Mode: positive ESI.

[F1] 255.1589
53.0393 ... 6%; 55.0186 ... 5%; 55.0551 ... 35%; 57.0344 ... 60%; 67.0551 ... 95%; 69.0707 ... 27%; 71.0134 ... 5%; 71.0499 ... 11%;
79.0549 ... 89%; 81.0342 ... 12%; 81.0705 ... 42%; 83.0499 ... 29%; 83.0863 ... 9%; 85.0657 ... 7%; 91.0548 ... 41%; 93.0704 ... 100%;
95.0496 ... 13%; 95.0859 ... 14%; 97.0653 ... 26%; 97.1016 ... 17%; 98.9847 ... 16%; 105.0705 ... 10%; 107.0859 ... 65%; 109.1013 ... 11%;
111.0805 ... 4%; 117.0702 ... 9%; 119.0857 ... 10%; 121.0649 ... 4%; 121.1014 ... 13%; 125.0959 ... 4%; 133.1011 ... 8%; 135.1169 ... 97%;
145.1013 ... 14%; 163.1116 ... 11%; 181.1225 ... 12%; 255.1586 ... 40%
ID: Ion C14H23O4+, likely [M+H]+ of C14H22O4; structure open. Estimated probability 0.72. CE 27.5.
Assigned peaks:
255.1586: C14H23O4+ precursor
181.1225: C11H17O2+
163.1116: C11H15O+
145.1013: C11H13+
135.1169: C10H15+
133.1011: C10H13+
125.0959: C8H13O+
121.1014: C9H13+
121.0649: C8H9O+
119.0857: C9H11+
117.0702: C9H9+
111.0805: C7H11O+
109.1013: C8H13+
107.0859: C8H11+
105.0705: C8H9+
97.1016: C7H13+
97.0653: C6H9O+
95.0859: C7H11+
95.0496: C6H7O+
93.0704: C7H9+
91.0548: C7H7+
85.0657: C5H9O+
83.0863: C6H11+
83.0499: C5H7O+
81.0705: C6H9+
81.0342: C5H5O+
79.0549: C6H7+
71.0499: C4H7O+
71.0134: C3H3O2+
69.0707: C5H9+
67.0551: C5H7+
57.0344: C3H5O+
55.0551: C4H7+
55.0186: C3H3O+
53.0393: C4H5+

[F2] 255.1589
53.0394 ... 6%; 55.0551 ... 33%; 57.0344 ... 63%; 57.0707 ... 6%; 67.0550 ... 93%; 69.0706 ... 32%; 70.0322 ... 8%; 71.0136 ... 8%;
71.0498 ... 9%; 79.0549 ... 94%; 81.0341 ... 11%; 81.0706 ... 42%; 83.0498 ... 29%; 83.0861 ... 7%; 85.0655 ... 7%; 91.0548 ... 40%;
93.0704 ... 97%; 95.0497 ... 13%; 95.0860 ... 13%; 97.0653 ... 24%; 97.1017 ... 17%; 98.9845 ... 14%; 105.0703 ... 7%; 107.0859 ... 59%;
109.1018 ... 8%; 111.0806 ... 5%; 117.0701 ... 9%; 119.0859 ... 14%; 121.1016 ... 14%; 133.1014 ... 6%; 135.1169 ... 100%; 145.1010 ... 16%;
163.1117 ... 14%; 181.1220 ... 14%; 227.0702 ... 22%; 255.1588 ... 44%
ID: Ion C14H23O4+, likely [M+H]+ of C14H22O4; structure open. Estimated probability 0.72. CE 27.5.
Assigned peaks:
255.1588: C14H23O4+ precursor
181.1220: C11H17O2+
163.1117: C11H15O+
145.1010: C11H13+
135.1169: C10H15+
133.1014: C10H13+
121.1016: C9H13+
119.0859: C9H11+
117.0701: C9H9+
111.0806: C7H11O+
109.1018: C8H13+
107.0859: C8H11+
105.0703: C8H9+
97.1017: C7H13+
97.0653: C6H9O+
95.0860: C7H11+
95.0497: C6H7O+
93.0704: C7H9+
91.0548: C7H7+
85.0655: C5H9O+
83.0861: C6H11+
83.0498: C5H7O+
81.0706: C6H9+
81.0341: C5H5O+
79.0549: C6H7+
71.0498: C4H7O+
71.0136: C3H3O2+
69.0706: C5H9+
67.0550: C5H7+
57.0707: C4H9+
57.0344: C3H5O+
55.0551: C4H7+
53.0394: C4H5+

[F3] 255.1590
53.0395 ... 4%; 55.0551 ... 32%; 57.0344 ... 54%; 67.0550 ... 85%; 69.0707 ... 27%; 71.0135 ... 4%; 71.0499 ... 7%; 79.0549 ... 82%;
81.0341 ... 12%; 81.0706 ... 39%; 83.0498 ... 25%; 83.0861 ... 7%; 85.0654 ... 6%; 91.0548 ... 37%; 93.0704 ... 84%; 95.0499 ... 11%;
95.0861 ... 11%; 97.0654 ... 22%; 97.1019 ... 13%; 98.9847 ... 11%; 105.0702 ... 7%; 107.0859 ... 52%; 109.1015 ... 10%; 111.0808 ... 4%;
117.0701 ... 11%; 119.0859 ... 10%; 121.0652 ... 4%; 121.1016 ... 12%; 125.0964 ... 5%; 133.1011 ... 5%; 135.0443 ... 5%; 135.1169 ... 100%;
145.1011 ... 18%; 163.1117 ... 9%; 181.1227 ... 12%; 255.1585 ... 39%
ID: Ion C14H23O4+, likely [M+H]+ of C14H22O4; structure open. Estimated probability 0.72. CE 27.5.
Assigned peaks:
255.1585: C14H23O4+ precursor
181.1227: C11H17O2+
163.1117: C11H15O+
145.1011: C11H13+
135.1169: C10H15+
135.0443: C8H7O2+
133.1011: C10H13+
125.0964: C8H13O+
121.1016: C9H13+
121.0652: C8H9O+
119.0859: C9H11+
117.0701: C9H9+
111.0808: C7H11O+
109.1015: C8H13+
107.0859: C8H11+
105.0702: C8H9+
97.1019: C7H13+
97.0654: C6H9O+
95.0861: C7H11+
95.0499: C6H7O+
93.0704: C7H9+
91.0548: C7H7+
85.0654: C5H9O+
83.0861: C6H11+
83.0498: C5H7O+
81.0706: C6H9+
81.0341: C5H5O+
79.0549: C6H7+
71.0499: C4H7O+
71.0135: C3H3O2+
69.0707: C5H9+
67.0550: C5H7+
57.0344: C3H5O+
55.0551: C4H7+
53.0395: C4H5+

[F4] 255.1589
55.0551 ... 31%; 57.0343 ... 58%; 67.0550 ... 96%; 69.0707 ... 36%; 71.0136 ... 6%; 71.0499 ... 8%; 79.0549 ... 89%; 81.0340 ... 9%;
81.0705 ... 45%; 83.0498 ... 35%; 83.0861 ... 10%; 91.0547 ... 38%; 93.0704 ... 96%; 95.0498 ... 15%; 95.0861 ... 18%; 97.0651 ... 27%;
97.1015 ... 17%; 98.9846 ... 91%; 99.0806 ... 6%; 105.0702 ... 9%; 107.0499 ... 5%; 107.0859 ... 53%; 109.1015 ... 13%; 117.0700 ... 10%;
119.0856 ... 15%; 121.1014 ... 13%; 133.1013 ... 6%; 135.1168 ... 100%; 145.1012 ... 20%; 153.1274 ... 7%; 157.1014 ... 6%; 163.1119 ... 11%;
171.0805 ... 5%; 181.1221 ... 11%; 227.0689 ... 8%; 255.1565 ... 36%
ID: Ion C14H23O4+, likely [M+H]+ of C14H22O4; structure open. Estimated probability 0.72. CE 27.5.
Assigned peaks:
181.1221: C11H17O2+
171.0805: C12H11O+
163.1119: C11H15O+
157.1014: C12H13+
153.1274: C10H17O+
145.1012: C11H13+
135.1168: C10H15+
133.1013: C10H13+
121.1014: C9H13+
119.0856: C9H11+
117.0700: C9H9+
109.1015: C8H13+
107.0859: C8H11+
107.0499: C7H7O+
105.0702: C8H9+
99.0806: C6H11O+
97.1015: C7H13+
97.0651: C6H9O+
95.0861: C7H11+
95.0498: C6H7O+
93.0704: C7H9+
91.0547: C7H7+
83.0861: C6H11+
83.0498: C5H7O+
81.0705: C6H9+
81.0340: C5H5O+
79.0549: C6H7+
71.0499: C4H7O+
71.0136: C3H3O2+
69.0707: C5H9+
67.0550: C5H7+
57.0343: C3H5O+
55.0551: C4H7+

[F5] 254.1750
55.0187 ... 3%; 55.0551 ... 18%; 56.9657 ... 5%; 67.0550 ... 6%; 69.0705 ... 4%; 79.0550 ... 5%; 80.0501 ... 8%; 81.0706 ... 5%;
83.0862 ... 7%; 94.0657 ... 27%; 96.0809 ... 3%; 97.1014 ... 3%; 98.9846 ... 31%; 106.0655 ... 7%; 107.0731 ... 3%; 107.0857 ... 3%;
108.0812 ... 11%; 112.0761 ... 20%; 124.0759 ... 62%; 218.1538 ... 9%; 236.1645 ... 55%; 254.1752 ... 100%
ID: Tentatively 8-[1-(2-hydroxyethyl)pyrrol-2-yl]octanoic acid, O=C(O)CCCCCCCc1cccn1CCO or a related isomer (C14H23NO3, [M+H]+). Estimated probability 0.50. CE 27.5.
Assigned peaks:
254.1752: C14H24NO3+ precursor
236.1645: C14H22NO2+
218.1538: C14H20NO+
124.0759: C7H10NO+
112.0761: C6H10NO+
108.0812: C7H10N+
107.0857: C8H11+
106.0655: C7H8N+
97.1014: C7H13+
96.0809: C6H10N+
94.0657: C6H8N+
83.0862: C6H11+
81.0706: C6H9+
80.0501: C5H6N+
79.0550: C6H7+
69.0705: C5H9+
67.0550: C5H7+
55.0551: C4H7+
55.0187: C3H3O+
Chance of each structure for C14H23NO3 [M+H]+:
8-[1-(2-hydroxyethyl)pyrrol-2-yl]octanoic acid, O=C(O)CCCCCCCc1cccn1CCO (35%)
something else (65%)

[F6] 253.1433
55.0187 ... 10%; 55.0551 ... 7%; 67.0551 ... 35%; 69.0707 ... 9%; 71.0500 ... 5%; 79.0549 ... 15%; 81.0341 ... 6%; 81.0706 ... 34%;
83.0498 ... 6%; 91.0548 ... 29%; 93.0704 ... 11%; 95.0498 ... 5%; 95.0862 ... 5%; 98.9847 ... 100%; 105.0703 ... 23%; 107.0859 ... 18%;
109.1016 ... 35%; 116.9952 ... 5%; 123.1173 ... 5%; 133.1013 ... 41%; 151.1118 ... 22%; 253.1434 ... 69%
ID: Composition C14H21O4+; not identified further. Estimated probability 0.99. CE 27.5.
Assigned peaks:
253.1434: C14H21O4+ precursor
151.1118: C10H15O+
133.1013: C10H13+
123.1173: C9H15+
109.1016: C8H13+
107.0859: C8H11+
105.0703: C8H9+
95.0862: C7H11+
95.0498: C6H7O+
93.0704: C7H9+
91.0548: C7H7+
83.0498: C5H7O+
81.0706: C6H9+
81.0341: C5H5O+
79.0549: C6H7+
71.0500: C4H7O+
69.0707: C5H9+
67.0551: C5H7+
55.0551: C4H7+
55.0187: C3H3O+

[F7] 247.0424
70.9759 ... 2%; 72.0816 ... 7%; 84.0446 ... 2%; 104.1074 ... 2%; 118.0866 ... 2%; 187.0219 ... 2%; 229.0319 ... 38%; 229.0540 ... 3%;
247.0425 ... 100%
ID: Ion formula probably C7H12NaO8+. The call may need more than this one scan. Estimated probability 0.54. CE 27.5.
Assigned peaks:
247.0425: C7H12NaO8+ precursor
229.0319: C7H10NaO7+
187.0219: C5H8NaO6+

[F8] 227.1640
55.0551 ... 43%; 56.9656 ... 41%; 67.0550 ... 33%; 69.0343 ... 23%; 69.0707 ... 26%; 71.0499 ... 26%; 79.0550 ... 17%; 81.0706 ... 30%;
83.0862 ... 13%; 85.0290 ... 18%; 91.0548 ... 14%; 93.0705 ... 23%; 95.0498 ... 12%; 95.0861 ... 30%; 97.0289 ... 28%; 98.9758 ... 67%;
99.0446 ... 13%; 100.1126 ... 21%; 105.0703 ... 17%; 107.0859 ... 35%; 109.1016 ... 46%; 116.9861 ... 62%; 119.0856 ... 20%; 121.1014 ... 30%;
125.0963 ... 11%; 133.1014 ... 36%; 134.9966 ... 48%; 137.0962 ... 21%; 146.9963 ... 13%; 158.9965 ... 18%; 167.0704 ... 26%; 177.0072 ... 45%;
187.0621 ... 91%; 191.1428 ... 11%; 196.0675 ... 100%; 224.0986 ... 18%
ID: Ion C13H23O3+, likely [M+H]+ of C13H22O3; structure open. Estimated probability 0.79. CE 27.5.
Assigned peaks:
191.1428: C13H19O+
137.0962: C9H13O+
133.1014: C10H13+
125.0963: C8H13O+
121.1014: C9H13+
119.0856: C9H11+
109.1016: C8H13+
107.0859: C8H11+
105.0703: C8H9+
99.0446: C5H7O2+
97.0289: C5H5O2+
95.0861: C7H11+
95.0498: C6H7O+
93.0705: C7H9+
91.0548: C7H7+
85.0290: C4H5O2+
83.0862: C6H11+
81.0706: C6H9+
79.0550: C6H7+
71.0499: C4H7O+
69.0707: C5H9+
69.0343: C4H5O+
67.0550: C5H7+
55.0551: C4H7+

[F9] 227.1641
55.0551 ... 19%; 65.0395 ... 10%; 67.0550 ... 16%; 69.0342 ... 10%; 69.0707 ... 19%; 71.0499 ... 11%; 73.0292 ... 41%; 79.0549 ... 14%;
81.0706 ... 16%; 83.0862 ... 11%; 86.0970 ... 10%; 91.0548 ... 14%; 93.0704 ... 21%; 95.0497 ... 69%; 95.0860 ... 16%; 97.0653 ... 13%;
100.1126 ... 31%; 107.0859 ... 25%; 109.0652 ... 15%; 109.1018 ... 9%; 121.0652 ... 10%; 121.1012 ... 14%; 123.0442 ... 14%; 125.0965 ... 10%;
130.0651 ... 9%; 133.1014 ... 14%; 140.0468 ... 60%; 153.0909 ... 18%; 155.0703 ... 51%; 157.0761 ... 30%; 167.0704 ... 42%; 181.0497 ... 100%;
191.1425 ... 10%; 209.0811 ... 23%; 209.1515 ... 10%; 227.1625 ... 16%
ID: Ion C13H23O3+, likely [M+H]+ of C13H22O3; structure open. Estimated probability 0.87. CE 27.5.
Assigned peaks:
227.1625: C13H23O3+ precursor
191.1425: C13H19O+
155.0703: C8H11O3+
153.0909: C9H13O2+
133.1014: C10H13+
125.0965: C8H13O+
123.0442: C7H7O2+
121.1012: C9H13+
121.0652: C8H9O+
109.1018: C8H13+
109.0652: C7H9O+
107.0859: C8H11+
97.0653: C6H9O+
95.0860: C7H11+
95.0497: C6H7O+
93.0704: C7H9+
91.0548: C7H7+
83.0862: C6H11+
81.0706: C6H9+
79.0549: C6H7+
73.0292: C3H5O2+
71.0499: C4H7O+
69.0707: C5H9+
69.0342: C4H5O+
67.0550: C5H7+
65.0395: C5H5+
55.0551: C4H7+

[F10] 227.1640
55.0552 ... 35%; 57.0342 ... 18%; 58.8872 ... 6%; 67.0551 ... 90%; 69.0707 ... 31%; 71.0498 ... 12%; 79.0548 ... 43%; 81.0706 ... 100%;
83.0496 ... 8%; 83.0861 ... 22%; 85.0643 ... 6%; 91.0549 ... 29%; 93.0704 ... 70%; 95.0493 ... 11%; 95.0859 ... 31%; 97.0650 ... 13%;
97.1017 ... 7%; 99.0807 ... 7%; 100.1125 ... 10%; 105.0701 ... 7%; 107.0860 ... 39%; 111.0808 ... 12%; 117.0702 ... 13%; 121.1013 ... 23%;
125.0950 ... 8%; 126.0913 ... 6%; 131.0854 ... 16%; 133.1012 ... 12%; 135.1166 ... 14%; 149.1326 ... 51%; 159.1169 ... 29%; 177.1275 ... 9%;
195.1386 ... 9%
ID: Ion C13H23O3+, likely [M+H]+ of C13H22O3; structure open. Likely class: Fatty Acyls. Estimated probability 0.78. CE 27.5.
Assigned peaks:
195.1386: C12H19O2+
177.1275: C12H17O+
159.1169: C12H15+
149.1326: C11H17+
135.1166: C10H15+
133.1012: C10H13+
131.0854: C10H11+
121.1013: C9H13+
117.0702: C9H9+
111.0808: C7H11O+
107.0860: C8H11+
105.0701: C8H9+
99.0807: C6H11O+
97.1017: C7H13+
97.0650: C6H9O+
95.0859: C7H11+
95.0493: C6H7O+
93.0704: C7H9+
91.0549: C7H7+
85.0643: C5H9O+
83.0861: C6H11+
83.0496: C5H7O+
81.0706: C6H9+
79.0548: C6H7+
71.0498: C4H7O+
69.0707: C5H9+
67.0551: C5H7+
57.0342: C3H5O+
55.0552: C4H7+

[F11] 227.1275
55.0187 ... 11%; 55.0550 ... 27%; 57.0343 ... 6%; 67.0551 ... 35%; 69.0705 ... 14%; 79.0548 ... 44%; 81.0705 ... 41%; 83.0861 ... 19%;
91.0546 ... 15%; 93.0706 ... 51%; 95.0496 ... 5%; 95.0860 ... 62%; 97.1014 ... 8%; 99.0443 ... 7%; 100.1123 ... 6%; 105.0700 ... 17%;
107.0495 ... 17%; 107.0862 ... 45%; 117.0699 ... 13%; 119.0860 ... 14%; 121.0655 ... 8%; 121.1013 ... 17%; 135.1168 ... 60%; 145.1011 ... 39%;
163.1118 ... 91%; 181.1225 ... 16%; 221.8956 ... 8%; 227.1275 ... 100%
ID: Ion C12H19O4+, likely [M+H]+ of C12H18O4; structure open. Estimated probability 0.90. CE 27.5.
Assigned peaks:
227.1275: C12H19O4+ precursor
181.1225: C11H17O2+
163.1118: C11H15O+
145.1011: C11H13+
135.1168: C10H15+
121.1013: C9H13+
121.0655: C8H9O+
119.0860: C9H11+
117.0699: C9H9+
107.0862: C8H11+
107.0495: C7H7O+
105.0700: C8H9+
99.0443: C5H7O2+
97.1014: C7H13+
95.0860: C7H11+
95.0496: C6H7O+
93.0706: C7H9+
91.0546: C7H7+
83.0861: C6H11+
81.0705: C6H9+
79.0548: C6H7+
69.0705: C5H9+
67.0551: C5H7+
57.0343: C3H5O+
55.0550: C4H7+
55.0187: C3H3O+

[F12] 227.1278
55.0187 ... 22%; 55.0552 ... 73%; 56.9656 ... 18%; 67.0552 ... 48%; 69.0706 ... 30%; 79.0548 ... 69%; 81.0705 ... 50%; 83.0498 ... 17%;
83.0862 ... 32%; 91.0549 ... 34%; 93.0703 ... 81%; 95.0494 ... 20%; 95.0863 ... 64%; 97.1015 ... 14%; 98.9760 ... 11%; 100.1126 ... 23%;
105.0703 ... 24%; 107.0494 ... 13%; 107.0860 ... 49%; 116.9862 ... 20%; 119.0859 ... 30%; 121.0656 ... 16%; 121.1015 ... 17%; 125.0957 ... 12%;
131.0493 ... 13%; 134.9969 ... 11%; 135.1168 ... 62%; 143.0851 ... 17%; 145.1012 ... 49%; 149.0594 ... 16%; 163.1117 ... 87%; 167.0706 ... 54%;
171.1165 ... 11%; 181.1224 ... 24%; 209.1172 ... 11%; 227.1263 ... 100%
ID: Mass differences fit CH2O2 to 181.1224, CH2O2 + H2O to 163.1117, C5H8O4 to 95.0863, C6H10O4 to 81.0705. Small ions: 167.0706 C9H11O3+, 163.1117 C11H15O+, 135.1168 C10H15+, 121.1015 C9H13+, 119.0859 C9H11+, 107.0860 C8H11+, 107.0494 C7H7O+, 105.0703 C8H9+, 97.1015 C7H13+, 95.0494 C6H7O+, 93.0703 C7H9+, 79.0548 C6H7+. No confident formula. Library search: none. CE 27.5.

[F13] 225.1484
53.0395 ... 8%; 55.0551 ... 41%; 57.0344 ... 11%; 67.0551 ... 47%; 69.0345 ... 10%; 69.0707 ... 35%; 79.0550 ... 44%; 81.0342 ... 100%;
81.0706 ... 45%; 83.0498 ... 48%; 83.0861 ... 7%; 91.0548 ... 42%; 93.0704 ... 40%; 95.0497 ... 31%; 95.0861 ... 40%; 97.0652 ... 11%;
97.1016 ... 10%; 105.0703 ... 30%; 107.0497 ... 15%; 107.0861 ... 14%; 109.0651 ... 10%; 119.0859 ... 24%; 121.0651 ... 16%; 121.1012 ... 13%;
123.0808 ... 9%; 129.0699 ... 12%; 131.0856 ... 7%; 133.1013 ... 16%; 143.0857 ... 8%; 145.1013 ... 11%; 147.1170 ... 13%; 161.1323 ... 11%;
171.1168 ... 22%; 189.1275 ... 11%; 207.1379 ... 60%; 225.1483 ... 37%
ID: Ion C13H21O3+, likely [M+H]+ of C13H20O3; structure open. Estimated probability 0.85. CE 27.5.
Assigned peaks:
225.1483: C13H21O3+ precursor
207.1379: C13H19O2+
189.1275: C13H17O+
171.1168: C13H15+
161.1323: C12H17+
147.1170: C11H15+
145.1013: C11H13+
143.0857: C11H11+
133.1013: C10H13+
131.0856: C10H11+
129.0699: C10H9+
123.0808: C8H11O+
121.1012: C9H13+
121.0651: C8H9O+
119.0859: C9H11+
109.0651: C7H9O+
107.0861: C8H11+
107.0497: C7H7O+
105.0703: C8H9+
97.1016: C7H13+
97.0652: C6H9O+
95.0861: C7H11+
95.0497: C6H7O+
93.0704: C7H9+
91.0548: C7H7+
83.0861: C6H11+
83.0498: C5H7O+
81.0706: C6H9+
81.0342: C5H5O+
79.0550: C6H7+
69.0707: C5H9+
69.0345: C4H5O+
67.0551: C5H7+
57.0344: C3H5O+
55.0551: C4H7+
53.0395: C4H5+

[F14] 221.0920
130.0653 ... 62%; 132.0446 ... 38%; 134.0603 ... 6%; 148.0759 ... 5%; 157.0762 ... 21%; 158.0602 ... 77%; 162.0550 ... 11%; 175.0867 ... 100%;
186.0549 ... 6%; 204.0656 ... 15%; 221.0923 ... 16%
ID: [M+H]+ of C11H12N2O3; best candidate, uncertain: Oxindolylalanine, NC(CC1C(=O)Nc2ccccc21)C(=O)O. Estimated probability 0.62. CE 27.5.
Assigned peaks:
221.0923: C11H13N2O3+ precursor
204.0656: C11H10NO3+
186.0549: C11H8NO2+
175.0867: C10H11N2O+
162.0550: C9H8NO2+
158.0602: C10H8NO+
157.0762: C10H9N2+
148.0759: C9H10NO+
134.0603: C8H8NO+
132.0446: C8H6NO+
130.0653: C9H8N+
Chance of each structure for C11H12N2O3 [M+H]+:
Oxindolylalanine, NC(CC1C(=O)Nc2ccccc21)C(=O)O (62%)
O=C(O)C1CC2c3ccccc3NOC2N1 (4%)
2-(3-amino-2-oxo-3,4-dihydro-1H-quinolin-4-yl)acetic acid, NC1C(=O)Nc2ccccc2C1CC(=O)O (4%)
O=C(O)C1CC2(O)c3ccccc3NC2N1 (3%)
something else (27%)

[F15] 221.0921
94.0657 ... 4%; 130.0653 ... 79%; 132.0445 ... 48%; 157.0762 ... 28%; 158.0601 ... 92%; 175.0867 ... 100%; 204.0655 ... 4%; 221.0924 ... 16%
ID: [M+H]+ of C11H12N2O3; best candidate, uncertain: Oxindolylalanine, NC(CC1C(=O)Nc2ccccc21)C(=O)O. Estimated probability 0.63. CE 27.5.
Assigned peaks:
221.0924: C11H13N2O3+ precursor
204.0655: C11H10NO3+
175.0867: C10H11N2O+
158.0601: C10H8NO+
157.0762: C10H9N2+
132.0445: C8H6NO+
130.0653: C9H8N+
94.0657: C6H8N+
Chance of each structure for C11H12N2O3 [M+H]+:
Oxindolylalanine, NC(CC1C(=O)Nc2ccccc21)C(=O)O (63%)
O=C(O)C1CC2c3ccccc3NOC2N1 (4%)
2-(3-amino-2-oxo-3,4-dihydro-1H-quinolin-4-yl)acetic acid, NC1C(=O)Nc2ccccc2C1CC(=O)O (4%)
O=C(O)C1CC2(O)c3ccccc3NC2N1 (3%)
something else (26%)

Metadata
Study organism: Artocarpus heterophyllus
Mass spectrometer: Q Exactive
Project: Reference metabolome of Artocarpus heterophyllus, several tissues, redundant spectra removed
